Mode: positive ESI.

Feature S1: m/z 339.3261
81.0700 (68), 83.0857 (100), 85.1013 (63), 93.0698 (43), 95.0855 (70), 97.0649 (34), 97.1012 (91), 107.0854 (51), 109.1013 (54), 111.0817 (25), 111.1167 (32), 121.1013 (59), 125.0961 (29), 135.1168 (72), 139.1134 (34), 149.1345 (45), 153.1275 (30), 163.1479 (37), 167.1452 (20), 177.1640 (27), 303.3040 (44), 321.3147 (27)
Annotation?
Tentatively the lipid FA 18:1 ester of butanol (C22H42O2, [M+H]+). Confidence 0.65. Observed at 349 s.
Annotated peaks: 81.0700: C6H9+; 83.0857: C6H11+; 85.1013: C6H13+; 93.0698: C7H9+; 95.0855: C7H11+; 97.0649: C6H9O+; 97.1012: C7H13+; 107.0854: C8H11+; 109.1013: C8H13+; 111.1167: C8H15+; 121.1013: C9H13+; 125.0961: C8H13O+; 135.1168: C10H15+; 153.1275: C10H17O+; 163.1479: C12H19+; 177.1640: C13H21+; 303.3040: C22H39+ (2 H2O lost); 321.3147: C22H41O+ (H2O lost)

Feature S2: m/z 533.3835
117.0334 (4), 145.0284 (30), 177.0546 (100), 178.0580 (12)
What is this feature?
[M+H]+ of C32H52O6; probably COc1cc(C=CC(=O)OCCCCCCCCCCCCCCCCCCCCCC(=O)O)ccc1O or a near isomer. Class: Cinnamic acids and derivatives. Confidence 0.71. Observed at 362 s.
Ranked candidates for C32H52O6 [M+H]+: COc1cc(C=CC(=O)OCCCCCCCCCCCCCCCCCCCCCC(=O)O)ccc1O, p=71%; something else, p=29%
Annotated peaks: 117.0334: C8H5O+; 145.0284: C9H5O2+; 177.0546: C10H9O3+

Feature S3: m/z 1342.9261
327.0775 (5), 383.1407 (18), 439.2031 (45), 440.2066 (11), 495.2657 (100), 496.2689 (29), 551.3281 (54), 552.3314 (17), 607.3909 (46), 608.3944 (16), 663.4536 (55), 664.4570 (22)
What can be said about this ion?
Best ion formula, uncertain: C84H130NO8P2+. This ion alone may not settle the call. Some main peaks are unassigned, so the spectrum may be mixed. Observed at 355 s.

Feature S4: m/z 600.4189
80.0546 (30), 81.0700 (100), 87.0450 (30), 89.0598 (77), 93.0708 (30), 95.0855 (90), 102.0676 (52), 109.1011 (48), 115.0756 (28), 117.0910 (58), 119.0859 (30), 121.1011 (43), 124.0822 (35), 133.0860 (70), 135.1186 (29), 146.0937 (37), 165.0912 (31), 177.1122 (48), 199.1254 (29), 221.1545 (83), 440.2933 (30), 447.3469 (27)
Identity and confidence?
Fragments with one fitting formula: 133.0860 C6H13O3+, 121.1011 C9H13+, 119.0859 C9H11+, 117.0910 C6H13O2+, 115.0756 C6H11O2+, 109.1011 C8H13+, 95.0855 C7H11+, 89.0598 C4H9O2+, 81.0700 C6H9+. Often a marker: 133.0860 (polyethylene glycol unit), 89.0598 (polyethylene glycol unit); isomers are possible. No formula scored well. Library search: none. Observed at 354 s.

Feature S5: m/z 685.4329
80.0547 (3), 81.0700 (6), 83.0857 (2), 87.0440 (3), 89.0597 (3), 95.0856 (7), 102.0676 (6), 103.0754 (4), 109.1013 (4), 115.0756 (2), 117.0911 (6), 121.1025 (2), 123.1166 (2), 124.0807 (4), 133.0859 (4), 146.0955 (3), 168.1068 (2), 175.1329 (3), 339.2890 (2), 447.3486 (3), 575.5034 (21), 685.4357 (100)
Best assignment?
Fragments with one fitting formula: 133.0859 C6H13O3+, 123.1166 C9H15+, 117.0911 C6H13O2+, 115.0756 C6H11O2+, 109.1013 C8H13+, 103.0754 C5H11O2+, 95.0856 C7H11+, 89.0597 C4H9O2+, 87.0440 C4H7O2+, 83.0857 C6H11+, 81.0700 C6H9+. Often a marker: 133.0859 (polyethylene glycol unit), 89.0597 (polyethylene glycol unit); isomers are possible. No formula scored well. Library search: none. Observed at 355 s.

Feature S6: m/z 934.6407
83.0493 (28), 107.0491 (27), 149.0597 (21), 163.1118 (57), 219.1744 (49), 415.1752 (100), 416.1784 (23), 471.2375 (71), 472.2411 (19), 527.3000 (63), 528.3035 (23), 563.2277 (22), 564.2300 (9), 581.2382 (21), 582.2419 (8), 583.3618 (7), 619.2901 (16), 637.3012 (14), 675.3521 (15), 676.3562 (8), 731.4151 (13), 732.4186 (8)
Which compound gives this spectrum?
[M+NH4]+ of C56H84O10, probably CC(C)(C)c1cc(CCC(=O)OCC(CO)(COC(=O)CCc2cc(C(C)(C)C)c(O)c(C(C)(C)C)c2)COC(=O)CCc2cc(C(C)(C)C)c(O)c(C(C)(C)C)c2)cc(C(C)(C)C)c1O. Confidence 0.75. Observed at 361 s.
Ranked candidates for C56H84O10 [M+NH4]+: CC(C)(C)c1cc(CCC(=O)OCC(CO)(COC(=O)CCc2cc(C(C)(C)C)c(O)c(C(C)(C)C)c2)COC(=O)CCc2cc(C(C)(C)C)c(O)c(C(C)(C)C)c2)cc(C(C)(C)C)c1O, p=75%; something else, p=25%
Annotated peaks: 83.0493: C5H7O+; 107.0491: C7H7O+ hydroxybenzyl; 149.0597: C9H9O2+; 163.1118: C11H15O+; 219.1744: C15H23O+ (piece *Cc1cc(C(C)(C)C)c(O)c(C(C)(C)C)c1); 415.1752: C23H27O7+; 471.2375: C27H35O7+; 527.3000: C31H43O7+; 581.2382: C32H37O10+; 583.3618: C35H51O7+; 637.3012: C36H45O10+

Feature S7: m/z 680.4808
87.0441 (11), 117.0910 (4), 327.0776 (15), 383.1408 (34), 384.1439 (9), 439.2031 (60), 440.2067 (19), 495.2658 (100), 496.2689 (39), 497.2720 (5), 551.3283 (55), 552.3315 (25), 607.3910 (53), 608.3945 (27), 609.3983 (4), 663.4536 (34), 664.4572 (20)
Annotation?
[M+NH4]+ of C42H63O4P, probably Tris(2,4-di-tert-butylphenyl)phosphate, CC(C)(C)c1ccc(OP(=O)(Oc2ccc(C(C)(C)C)cc2C(C)(C)C)Oc2ccc(C(C)(C)C)cc2C(C)(C)C)c(C(C)(C)C)c1. Confidence 0.85. Observed at 360 s.
Ranked candidates for C42H63O4P [M+NH4]+: Tris(2,4-di-tert-butylphenyl)phosphate, CC(C)(C)c1ccc(OP(=O)(Oc2ccc(C(C)(C)C)cc2C(C)(C)C)Oc2ccc(C(C)(C)C)cc2C(C)(C)C)c(C(C)(C)C)c1, p=85%; something else, p=15%
Annotated peaks: 327.0776: C18H16O4P+; 383.1408: C22H24O4P+; 439.2031: C26H32O4P+; 495.2658: C30H40O4P+; 551.3283: C34H48O4P+; 607.3910: C38H56O4P+ (C4H11N lost); 663.4536: C42H64O4P+ (NH3 lost)

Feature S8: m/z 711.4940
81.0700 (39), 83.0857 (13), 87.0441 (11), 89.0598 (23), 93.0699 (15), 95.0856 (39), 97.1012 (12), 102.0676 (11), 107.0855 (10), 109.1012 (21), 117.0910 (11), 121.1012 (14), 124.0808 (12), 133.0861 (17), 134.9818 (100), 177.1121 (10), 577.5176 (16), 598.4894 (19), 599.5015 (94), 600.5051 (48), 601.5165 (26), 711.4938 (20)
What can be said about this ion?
Best ion formula, uncertain: C40H72O8P+. Confidence 0.76. Observed at 335 s.
Annotated peaks: 81.0700: C6H9+; 83.0857: C6H11+; 87.0441: C4H7O2+; 93.0699: C7H9+; 95.0856: C7H11+; 97.1012: C7H13+; 107.0855: C8H11+; 109.1012: C8H13+; 117.0910: C6H13O2+; 121.1012: C9H13+; 577.5176: C37H69O4+; 599.5015: C39H67O4+; 601.5165: C39H69O4+; 711.4938: C40H72O8P+ (precursor)

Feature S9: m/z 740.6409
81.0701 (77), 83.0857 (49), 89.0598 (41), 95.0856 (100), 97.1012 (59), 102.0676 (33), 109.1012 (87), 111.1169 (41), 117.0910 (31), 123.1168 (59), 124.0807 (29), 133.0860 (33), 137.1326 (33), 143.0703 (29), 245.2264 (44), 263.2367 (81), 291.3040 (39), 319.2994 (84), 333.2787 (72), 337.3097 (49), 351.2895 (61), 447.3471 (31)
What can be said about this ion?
Best ion formula, uncertain: C44H86NO7+. Confidence 0.63. Observed at 350 s.
Annotated peaks: 81.0701: C6H9+; 83.0857: C6H11+; 95.0856: C7H11+; 97.1012: C7H13+; 109.1012: C8H13+; 111.1169: C8H15+; 117.0910: C6H13O2+; 123.1168: C9H15+; 137.1326: C10H17+; 143.0703: C7H11O3+; 245.2264: C18H29+; 263.2367: C18H31O+; 291.3040: C21H39+; 319.2994: C22H39O+; 333.2787: C22H37O2+; 337.3097: C22H41O2+; 351.2895: C22H39O3+

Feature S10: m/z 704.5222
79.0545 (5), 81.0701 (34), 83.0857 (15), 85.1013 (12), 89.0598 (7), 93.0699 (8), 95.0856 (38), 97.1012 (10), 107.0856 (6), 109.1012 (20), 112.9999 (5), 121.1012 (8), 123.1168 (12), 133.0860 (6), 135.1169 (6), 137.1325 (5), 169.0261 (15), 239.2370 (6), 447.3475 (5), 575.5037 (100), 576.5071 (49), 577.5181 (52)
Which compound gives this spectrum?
Ion C38H75NO8P+, likely [M+NH4]+ of C38H71O8P; structure open. Class: Glycerophospholipids. Confidence 0.96. Observed at 342 s.
Ranked candidates for C38H71O8P [M+NH4]+: CCCCCC=CCC=CCCCCCCCC(=O)OC(COC(=O)CCCCCCCCCCCCCCC)COP(=O)(O)OC, p=30%; CCCCCC=CCC=CCCCCCCCC(=O)OCC(COP(=O)(O)OC)OC(=O)CCCCCCCCCCCCCCC (in silico), p=4%; something else, p=66%
Annotated peaks: 79.0545: C6H7+; 81.0701: C6H9+; 83.0857: C6H11+; 85.1013: C6H13+; 93.0699: C7H9+; 95.0856: C7H11+; 97.1012: C7H13+; 107.0856: C8H11+; 109.1012: C8H13+; 112.9999: CH6O4P+; 121.1012: C9H13+; 123.1168: C9H15+; 135.1169: C10H15+; 137.1325: C10H17+; 169.0261: C4H10O5P+; 239.2370: C16H31O+; 575.5037: C37H67O4+; 577.5181: C37H69O4+

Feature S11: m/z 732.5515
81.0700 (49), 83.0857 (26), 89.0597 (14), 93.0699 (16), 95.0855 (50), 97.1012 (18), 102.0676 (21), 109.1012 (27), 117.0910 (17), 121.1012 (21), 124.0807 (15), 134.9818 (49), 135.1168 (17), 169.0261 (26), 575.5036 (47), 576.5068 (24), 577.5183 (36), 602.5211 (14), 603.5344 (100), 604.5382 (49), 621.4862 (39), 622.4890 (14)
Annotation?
Ion C40H79NO8P+, likely [M+H]+ of C40H78NO8P; structure open. Confidence 0.73. Observed at 347 s.
Ranked candidates for C40H75O8P [M+NH4]+: CCCCCC=CCC=CCCCCCCCC(=O)OC(COC(=O)CCCCCCCCCCCCCCC)COP(=O)(O)OCCC, p=10%; CCCCCC=CCC=CCCCCCCCCCC(=O)OC(COC(=O)CCCCCCCCCCCCCCC)COP(=O)(O)OC, p=4%; CCCCCCCCC=CCCCCCCCC(=O)OCC(COP(=O)(O)OC)OC(=O)CCCCCCCC=CCCCCCCCC, p=4%; something else, p=82%
Annotated peaks: 81.0700: C6H9+; 83.0857: C6H11+; 93.0699: C7H9+; 95.0855: C7H11+; 97.1012: C7H13+; 109.1012: C8H13+; 117.0910: C6H13O2+; 121.1012: C9H13+; 135.1168: C10H15+; 169.0261: C4H10O5P+; 575.5036: C37H67O4+; 577.5183: C37H69O4+; 603.5344: C39H71O4+; 621.4862: C34H70O7P+

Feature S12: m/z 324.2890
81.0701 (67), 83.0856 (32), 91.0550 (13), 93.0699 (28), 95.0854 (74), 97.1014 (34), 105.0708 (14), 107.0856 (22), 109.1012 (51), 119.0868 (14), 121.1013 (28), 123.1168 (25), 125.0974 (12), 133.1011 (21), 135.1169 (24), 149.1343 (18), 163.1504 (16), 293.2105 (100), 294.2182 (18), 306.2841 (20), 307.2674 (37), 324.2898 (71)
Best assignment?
Composition C20H38NO2+; not identified further. Confidence 1.00. Observed at 326 s.
Annotated peaks: 81.0701: C6H9+; 83.0856: C6H11+; 91.0550: C7H7+; 93.0699: C7H9+; 95.0854: C7H11+; 97.1014: C7H13+; 105.0708: C8H9+; 107.0856: C8H11+; 109.1012: C8H13+; 121.1013: C9H13+; 123.1168: C9H15+; 133.1011: C10H13+; 135.1169: C10H15+; 324.2898: C20H38NO2+ (precursor)

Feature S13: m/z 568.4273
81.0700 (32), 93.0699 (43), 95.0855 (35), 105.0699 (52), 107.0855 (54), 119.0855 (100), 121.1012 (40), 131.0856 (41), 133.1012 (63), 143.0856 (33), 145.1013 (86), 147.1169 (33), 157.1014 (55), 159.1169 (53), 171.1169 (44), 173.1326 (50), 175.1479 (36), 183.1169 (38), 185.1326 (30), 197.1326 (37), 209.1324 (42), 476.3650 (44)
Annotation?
Fragments with one fitting formula: 173.1326 C13H17+, 171.1169 C13H15+, 159.1169 C12H15+, 157.1014 C12H13+, 147.1169 C11H15+, 145.1013 C11H13+, 143.0856 C11H11+, 133.1012 C10H13+, 131.0856 C10H11+, 121.1012 C9H13+, 119.0855 C9H11+, 107.0855 C8H11+, 105.0699 C8H9+, 95.0855 C7H11+, 93.0699 C7H9+, 81.0700 C6H9+. Candidate ion formulas, none certain: C36H59NO2P+, score 0.09. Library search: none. Observed at 359 s.

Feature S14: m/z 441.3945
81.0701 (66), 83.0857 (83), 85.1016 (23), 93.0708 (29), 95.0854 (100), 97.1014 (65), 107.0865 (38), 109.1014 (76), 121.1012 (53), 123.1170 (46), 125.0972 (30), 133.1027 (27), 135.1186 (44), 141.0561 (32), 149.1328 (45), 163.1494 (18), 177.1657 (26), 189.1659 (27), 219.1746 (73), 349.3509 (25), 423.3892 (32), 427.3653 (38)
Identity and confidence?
Tentatively the lipid MG 24:1 (C27H52O4, [M+H]+). Confidence 0.57. Observed at 352 s.
Annotated peaks: 81.0701: C6H9+; 83.0857: C6H11+; 85.1016: C6H13+; 93.0708: C7H9+; 95.0854: C7H11+; 97.1014: C7H13+; 107.0865: C8H11+; 109.1014: C8H13+; 121.1012: C9H13+; 123.1170: C9H15+; 149.1328: C11H17+; 219.1746: C15H23O+

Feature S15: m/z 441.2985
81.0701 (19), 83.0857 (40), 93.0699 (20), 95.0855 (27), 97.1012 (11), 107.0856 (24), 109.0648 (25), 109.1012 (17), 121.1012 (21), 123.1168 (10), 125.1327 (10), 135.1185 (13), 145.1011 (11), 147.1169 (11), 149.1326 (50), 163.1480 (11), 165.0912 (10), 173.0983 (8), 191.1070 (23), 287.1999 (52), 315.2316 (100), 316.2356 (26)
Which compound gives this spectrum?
Ion C28H41O4+, likely [M+H]+ of C28H40O4; structure open. Confidence 0.82. Observed at 346 s.
Ranked candidates for C28H40O4 [M+H]+: Jiangxienone, CC(C)C(C)C=CC(C)C1CCC2C(=CC(=O)OC3(C)CCC=CC3=O)C(=O)CCC21C, p=16%; something else, p=84%
Annotated peaks: 81.0701: C6H9+; 83.0857: C6H11+; 93.0699: C7H9+; 95.0855: C7H11+; 97.1012: C7H13+; 107.0856: C8H11+; 109.0648: C7H9O+; 109.1012: C8H13+; 121.1012: C9H13+; 123.1168: C9H15+; 125.1327: C9H17+; 145.1011: C11H13+; 147.1169: C11H15+; 149.1326: C11H17+; 163.1480: C12H19+; 165.0912: C10H13O2+; 191.1070: C12H15O2+; 287.1999: C19H27O2+; 315.2316: C21H31O2+

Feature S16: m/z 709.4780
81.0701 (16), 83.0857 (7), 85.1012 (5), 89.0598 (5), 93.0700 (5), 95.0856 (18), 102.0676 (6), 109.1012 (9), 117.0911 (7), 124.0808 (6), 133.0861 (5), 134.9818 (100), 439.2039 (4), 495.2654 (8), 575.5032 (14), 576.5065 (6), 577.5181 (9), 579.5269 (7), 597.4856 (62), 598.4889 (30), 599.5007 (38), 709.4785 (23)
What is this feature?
Tentatively CCCCCC=CCC=CCCCCCCCCCC(=O)OC(COC(=O)CCCCCCCCCCCCC)COP(=O)(O)OC or a related isomer (C38H71O8P, [M+Na]+). Class: Glycerophospholipids. Confidence 0.52. Observed at 347 s.
Ranked candidates for C38H71O8P [M+Na]+: CCCCCC=CCC=CCCCCCCCC(=O)OC(COC(=O)CCCCCCCCCCCCCCC)COP(=O)(O)OC, p=21%; CCCC=CCC=CCCCCCCCC(=O)OC(COC(=O)CCCCCCCCCCCCCCCCC)COP(=O)(O)OC, p=4%; CCCCCC=CCC=CCCCCCCCCCC(=O)OC(COC(=O)CCCCCCCCCCCCC)COP(=O)(O)OC, p=3%; CCCCCCC=CCC=CCCCCCCCC(=O)OC(COC(=O)CCCCCCCCCCCCCC)COP(=O)(O)OC, p=3%; something else, p=69%
Annotated peaks: 81.0701: C6H9+; 83.0857: C6H11+; 85.1012: C6H13+; 93.0700: C7H9+; 95.0856: C7H11+; 109.1012: C8H13+; 117.0911: C6H13O2+; 134.9818: CH5NaO4P+; 599.5007: C37H68NaO4+; 709.4785: C38H71NaO8P+ (precursor)

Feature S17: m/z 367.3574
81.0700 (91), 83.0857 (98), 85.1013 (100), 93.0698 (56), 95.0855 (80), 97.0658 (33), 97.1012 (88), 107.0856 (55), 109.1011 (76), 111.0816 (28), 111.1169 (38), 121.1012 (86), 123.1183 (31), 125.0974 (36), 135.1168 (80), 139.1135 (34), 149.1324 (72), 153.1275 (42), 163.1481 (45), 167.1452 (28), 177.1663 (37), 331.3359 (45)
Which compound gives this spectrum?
Tentatively the lipid FA 24:1 (C24H46O2, [M+H]+). Confidence 0.54. Observed at 363 s.
Annotated peaks: 81.0700: C6H9+; 83.0857: C6H11+; 85.1013: C6H13+; 93.0698: C7H9+; 95.0855: C7H11+; 97.1012: C7H13+; 107.0856: C8H11+; 109.1011: C8H13+; 111.1169: C8H15+; 121.1012: C9H13+; 135.1168: C10H15+; 149.1324: C11H17+; 153.1275: C10H17O+; 163.1481: C12H19+; 331.3359: C24H43+ (2 H2O lost)

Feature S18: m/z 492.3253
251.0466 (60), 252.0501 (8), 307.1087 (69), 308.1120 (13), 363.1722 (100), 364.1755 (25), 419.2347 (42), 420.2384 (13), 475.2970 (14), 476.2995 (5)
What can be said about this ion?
Tentatively bis(2,4-ditert-butylphenyl) hydrogen phosphate, CC(C)(C)c1ccc(OP(=O)(O)Oc2ccc(C(C)(C)C)cc2C(C)(C)C)c(C(C)(C)C)c1 (C28H43O4P, [M+NH4]+). Class: Organic phosphoric acids and derivatives. Confidence 0.64. Observed at 350 s.
Ranked candidates for C28H43O4P [M+NH4]+: bis(2,4-ditert-butylphenyl) hydrogen phosphate, CC(C)(C)c1ccc(OP(=O)(O)Oc2ccc(C(C)(C)C)cc2C(C)(C)C)c(C(C)(C)C)c1, p=64%; bis(2,6-ditert-butylphenyl) hydrogen phosphate, CC(C)(C)c1cccc(C(C)(C)C)c1OP(=O)(O)Oc1c(C(C)(C)C)cccc1C(C)(C)C, p=4%; bis(3,5-ditert-butylphenyl) hydrogen phosphate, CC(C)(C)c1cc(OP(=O)(O)Oc2cc(C(C)(C)C)cc(C(C)(C)C)c2)cc(C(C)(C)C)c1, p=3%; something else, p=29%
Annotated peaks: 251.0466: C12H12O4P+; 307.1087: C16H20O4P+; 363.1722: C20H28O4P+; 419.2347: C24H36O4P+ (C4H11N lost); 475.2970: C28H44O4P+ (NH3 lost)

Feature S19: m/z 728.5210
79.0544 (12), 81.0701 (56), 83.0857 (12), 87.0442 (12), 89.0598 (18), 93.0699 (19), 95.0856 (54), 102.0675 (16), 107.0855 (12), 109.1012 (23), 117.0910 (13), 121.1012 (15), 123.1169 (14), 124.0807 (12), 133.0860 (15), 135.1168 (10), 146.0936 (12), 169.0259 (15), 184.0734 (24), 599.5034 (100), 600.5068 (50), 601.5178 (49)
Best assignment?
Best ion formula, uncertain: C40H75NO8P+. Confidence 0.85. Observed at 332 s.
Annotated peaks: 79.0544: C6H7+; 81.0701: C6H9+; 83.0857: C6H11+; 87.0442: C4H7O2+; 93.0699: C7H9+; 95.0856: C7H11+; 107.0855: C8H11+; 109.1012: C8H13+; 117.0910: C6H13O2+; 121.1012: C9H13+; 123.1169: C9H15+; 135.1168: C10H15+; 169.0259: C4H10O5P+; 184.0734: C5H15NO4P+; 599.5034: C39H67O4+; 601.5178: C39H69O4+

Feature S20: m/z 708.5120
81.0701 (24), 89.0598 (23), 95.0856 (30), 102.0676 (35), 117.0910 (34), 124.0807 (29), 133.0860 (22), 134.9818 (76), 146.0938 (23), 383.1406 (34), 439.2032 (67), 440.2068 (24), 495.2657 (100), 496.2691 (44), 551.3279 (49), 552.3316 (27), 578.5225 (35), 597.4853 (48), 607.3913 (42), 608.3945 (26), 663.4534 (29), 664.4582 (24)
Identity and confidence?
Precursor loses C2H7N to 663.4534. Fragments with one fitting formula: 133.0860 C6H13O3+, 117.0910 C6H13O2+, 95.0856 C7H11+, 89.0598 C4H9O2+, 81.0701 C6H9+. Often a marker: 133.0860 (polyethylene glycol unit), 89.0598 (polyethylene glycol unit); isomers are possible. No formula scored well. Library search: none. Observed at 360 s.

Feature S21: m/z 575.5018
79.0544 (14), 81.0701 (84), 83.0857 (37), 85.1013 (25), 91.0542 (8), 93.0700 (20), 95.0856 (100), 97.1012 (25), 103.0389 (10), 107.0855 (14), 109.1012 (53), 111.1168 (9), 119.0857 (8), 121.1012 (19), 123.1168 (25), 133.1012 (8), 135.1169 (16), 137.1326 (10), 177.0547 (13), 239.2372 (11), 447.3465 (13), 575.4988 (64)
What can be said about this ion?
Fragments with one fitting formula: 137.1326 C10H17+, 135.1169 C10H15+, 133.1012 C10H13+, 123.1168 C9H15+, 121.1012 C9H13+, 119.0857 C9H11+, 111.1168 C8H15+, 109.1012 C8H13+, 107.0855 C8H11+, 103.0389 C4H7O3+, 97.1012 C7H13+, 95.0856 C7H11+, 93.0700 C7H9+, 91.0542 C7H7+, 85.1013 C6H13+, 83.0857 C6H11+, 81.0701 C6H9+, 79.0544 C6H7+. Candidate ion formulas, none certain: C37H67O4+, score 0.50. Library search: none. Observed at 347 s.

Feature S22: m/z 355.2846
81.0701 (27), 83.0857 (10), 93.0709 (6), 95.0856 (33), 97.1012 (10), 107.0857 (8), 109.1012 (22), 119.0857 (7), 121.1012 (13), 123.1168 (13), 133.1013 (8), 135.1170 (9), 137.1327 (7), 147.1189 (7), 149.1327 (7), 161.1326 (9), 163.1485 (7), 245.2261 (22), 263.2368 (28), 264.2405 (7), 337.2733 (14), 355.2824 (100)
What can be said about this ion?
Ion C21H39O4+, likely [M+H]+ of C21H38O4; structure open. Confidence 0.95. Observed at 333 s.
Annotated peaks: 81.0701: C6H9+; 83.0857: C6H11+; 93.0709: C7H9+; 95.0856: C7H11+; 97.1012: C7H13+; 107.0857: C8H11+; 109.1012: C8H13+; 119.0857: C9H11+; 121.1012: C9H13+; 123.1168: C9H15+; 133.1013: C10H13+; 135.1170: C10H15+; 137.1327: C10H17+; 149.1327: C11H17+; 161.1326: C12H17+; 163.1485: C12H19+; 245.2261: C18H29+; 263.2368: C18H31O+ (C3H8O3 lost); 337.2733: C21H37O3+ (H2O lost); 355.2824: C21H39O4+ (precursor)

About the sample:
Sample origin: Zea mays
Instrument: Q-Exactive
Preparation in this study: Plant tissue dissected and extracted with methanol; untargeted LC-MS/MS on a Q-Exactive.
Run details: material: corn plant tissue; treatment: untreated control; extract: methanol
Title: Corn-Bacillus Interaction V
Accession: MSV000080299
